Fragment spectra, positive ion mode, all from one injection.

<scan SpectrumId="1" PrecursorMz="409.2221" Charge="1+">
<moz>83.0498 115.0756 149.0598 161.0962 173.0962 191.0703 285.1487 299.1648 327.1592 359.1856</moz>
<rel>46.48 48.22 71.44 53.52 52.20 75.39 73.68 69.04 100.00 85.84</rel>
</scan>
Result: Ion C22H33O7+, likely [M+H]+ of C22H32O7; structure open. Retention time: 8.2 min.
Peaks:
  83.0498 = C5H7O+
  115.0756 = C6H11O2+
  149.0598 = C9H9O2+
  161.0962 = C11H13O+
  173.0962 = C12H13O+
  191.0703 = C11H11O3+
  299.1648 = C19H23O3+
  327.1592 = C20H23O4+
  359.1856 = C21H27O5+

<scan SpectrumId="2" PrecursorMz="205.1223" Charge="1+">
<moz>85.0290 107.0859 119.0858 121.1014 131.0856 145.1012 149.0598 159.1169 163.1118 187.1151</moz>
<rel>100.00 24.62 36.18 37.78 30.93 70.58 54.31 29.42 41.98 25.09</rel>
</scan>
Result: Mass differences fit C2H2O to 163.1118, CH2O2 to 159.1169, C4H8 to 149.0598. Fragments with one fitting formula: 163.1118 C11H15O+, 159.1169 C12H15+, 119.0858 C9H11+, 107.0859 C8H11+. No confident formula. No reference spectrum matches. Retention time: 8.2 min.

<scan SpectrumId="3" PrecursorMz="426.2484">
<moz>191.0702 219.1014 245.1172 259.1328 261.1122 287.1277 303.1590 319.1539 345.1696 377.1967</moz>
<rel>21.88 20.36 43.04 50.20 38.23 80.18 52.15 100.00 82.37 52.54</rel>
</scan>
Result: Ion C22H36NO7+, likely [M+NH4]+ of C22H32O7; structure open. Some main peaks are unassigned, so the spectrum may be mixed. Retention time: 8.2 min.

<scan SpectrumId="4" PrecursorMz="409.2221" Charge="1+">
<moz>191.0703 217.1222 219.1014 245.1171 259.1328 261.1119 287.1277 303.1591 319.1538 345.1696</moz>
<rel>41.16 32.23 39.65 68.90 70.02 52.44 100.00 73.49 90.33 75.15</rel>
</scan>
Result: Best ion formula, uncertain: C22H33O7+. Retention time: 8.3 min.
Peaks:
  191.0703 = C11H11O3+
  217.1222 = C14H17O2+
  219.1014 = C13H15O3+
  245.1171 = C15H17O3+
  259.1328 = C16H19O3+
  261.1119 = C15H17O4+
  303.1591 = C18H23O4+
  319.1538 = C18H23O5+
  345.1696 = C20H25O5+

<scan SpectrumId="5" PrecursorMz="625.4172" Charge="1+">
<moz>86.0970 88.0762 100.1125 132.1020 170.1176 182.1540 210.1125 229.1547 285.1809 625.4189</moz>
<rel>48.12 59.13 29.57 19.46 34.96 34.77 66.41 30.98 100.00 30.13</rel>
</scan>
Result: Ion C32H57N4O8+, likely [M+H]+ of C32H56N4O8; structure open. Retention time: 8.3 min.
Peaks:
  86.0970 = C5H12N+
  88.0762 = C4H10NO+
  100.1125 = C6H14N+
  132.1020 = C6H14NO2+
  170.1176 = C9H16NO2+
  182.1540 = C11H20NO+
  210.1125 = C11H16NO3+
  229.1547 = C11H21N2O3+
  285.1809 = C14H25N2O4+
  625.4189 = C32H57N4O8+ (precursor)

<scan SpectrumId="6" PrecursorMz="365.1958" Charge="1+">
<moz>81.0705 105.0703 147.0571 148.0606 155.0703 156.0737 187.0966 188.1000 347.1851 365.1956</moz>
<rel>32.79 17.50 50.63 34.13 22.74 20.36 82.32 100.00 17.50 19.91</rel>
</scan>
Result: Ion C20H29O6+, likely [M+H]+ of C20H28O6; structure open. Retention time: 8.3 min.
Peaks:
  81.0705 = C6H9+
  105.0703 = C8H9+
  155.0703 = C8H11O3+
  187.0966 = C9H15O4+
  347.1851 = C20H27O5+
  365.1956 = C20H29O6+ (precursor)

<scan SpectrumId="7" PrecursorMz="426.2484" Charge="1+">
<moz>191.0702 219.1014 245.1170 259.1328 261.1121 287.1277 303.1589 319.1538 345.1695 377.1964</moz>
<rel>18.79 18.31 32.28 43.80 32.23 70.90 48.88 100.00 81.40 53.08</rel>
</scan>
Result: Ion C22H36NO7+, likely [M+NH4]+ of C22H32O7; structure open. Some main peaks are unassigned, so the spectrum may be mixed. Retention time: 8.3 min.

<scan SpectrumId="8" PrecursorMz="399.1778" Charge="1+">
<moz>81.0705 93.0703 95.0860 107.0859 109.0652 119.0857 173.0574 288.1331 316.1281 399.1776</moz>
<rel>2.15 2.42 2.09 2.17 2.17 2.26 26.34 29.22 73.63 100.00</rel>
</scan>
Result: Best ion formula, uncertain: C21H28NaO6+. Retention time: 8.4 min.
Peaks:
  173.0574 = C9H10NaO2+
  288.1331 = C15H21NaO4+•
  316.1281 = C16H21NaO5+•
  399.1776 = C21H28NaO6+ (precursor)

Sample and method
Source given for the study: environmental samples
MS platform: Q Exactive
Method: IODA acquisition, positive mode
Material: seawater dissolved organic matter
Title: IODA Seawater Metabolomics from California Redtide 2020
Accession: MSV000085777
